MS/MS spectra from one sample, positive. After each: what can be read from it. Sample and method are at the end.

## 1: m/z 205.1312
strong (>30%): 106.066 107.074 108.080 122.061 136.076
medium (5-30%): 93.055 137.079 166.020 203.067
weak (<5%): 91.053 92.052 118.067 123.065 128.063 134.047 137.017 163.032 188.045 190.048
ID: No annotation. Elutes at 4.1 min.

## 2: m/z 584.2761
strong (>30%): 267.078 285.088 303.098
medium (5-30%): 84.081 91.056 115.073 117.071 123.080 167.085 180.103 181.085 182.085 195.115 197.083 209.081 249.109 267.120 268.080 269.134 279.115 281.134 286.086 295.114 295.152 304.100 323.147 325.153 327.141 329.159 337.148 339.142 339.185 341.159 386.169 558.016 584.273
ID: By mass alone: 117.071 C9H9+, 84.081 C5H10N+. Often a marker: 84.081 (lysine or pipecolate immonium); isomers are possible. Elutes at 4.3 min.

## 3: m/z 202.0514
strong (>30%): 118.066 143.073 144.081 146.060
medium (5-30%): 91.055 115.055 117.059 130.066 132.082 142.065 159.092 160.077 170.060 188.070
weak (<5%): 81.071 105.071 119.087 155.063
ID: By mass alone: 130.066 C9H8N+, 115.055 C9H7+, 91.055 C7H7+. Often a marker: 130.066 (indole methylene); isomers are possible. Elutes at 1.0 min.

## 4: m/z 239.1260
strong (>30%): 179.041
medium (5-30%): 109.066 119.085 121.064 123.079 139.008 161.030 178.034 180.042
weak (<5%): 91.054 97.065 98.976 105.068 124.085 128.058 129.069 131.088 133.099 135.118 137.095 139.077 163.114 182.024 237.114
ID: Best ion formula, uncertain: C13H19O4+. The call may need more than this one scan. Much of the strong signal is not assigned to this ion. Elutes at 4.0 min.

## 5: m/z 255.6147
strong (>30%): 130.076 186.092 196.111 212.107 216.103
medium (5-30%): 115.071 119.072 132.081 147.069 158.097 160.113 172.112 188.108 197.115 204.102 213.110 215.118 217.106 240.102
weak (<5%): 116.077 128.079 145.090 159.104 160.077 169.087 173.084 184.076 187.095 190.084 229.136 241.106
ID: Not annotated. Elutes at 4.4 min.

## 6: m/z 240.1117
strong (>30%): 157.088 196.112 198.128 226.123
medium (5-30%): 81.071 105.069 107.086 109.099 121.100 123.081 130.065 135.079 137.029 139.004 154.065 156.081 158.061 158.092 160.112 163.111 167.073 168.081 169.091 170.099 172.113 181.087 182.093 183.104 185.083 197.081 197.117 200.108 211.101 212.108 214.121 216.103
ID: Probably not a sample metabolite as such: calcium adduct ion, CaC8H21N2O2Na+. Elutes at 4.1 min.

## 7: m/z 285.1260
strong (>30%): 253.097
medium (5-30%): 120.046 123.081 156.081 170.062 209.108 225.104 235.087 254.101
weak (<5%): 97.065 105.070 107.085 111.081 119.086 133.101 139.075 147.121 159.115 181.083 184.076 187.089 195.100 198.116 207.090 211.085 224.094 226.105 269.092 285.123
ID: Probably not a sample metabolite as such: calcium adduct ion, CaC12H23NO4+. Elutes at 4.2 min.

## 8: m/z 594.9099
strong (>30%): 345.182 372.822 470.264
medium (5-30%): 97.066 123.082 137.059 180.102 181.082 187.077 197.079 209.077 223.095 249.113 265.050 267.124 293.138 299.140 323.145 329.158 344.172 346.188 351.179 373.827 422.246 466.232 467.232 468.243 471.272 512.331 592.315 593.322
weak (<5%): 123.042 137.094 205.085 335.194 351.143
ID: By mass alone: 97.066 C6H9O+. Elutes at 5.2 min.

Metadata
Source given for the study: Homo sapiens
Instrument: maXis
Sample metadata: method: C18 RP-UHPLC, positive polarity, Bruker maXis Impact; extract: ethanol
Data set: CIAO C18-LC-MS/MS Positive Polarity
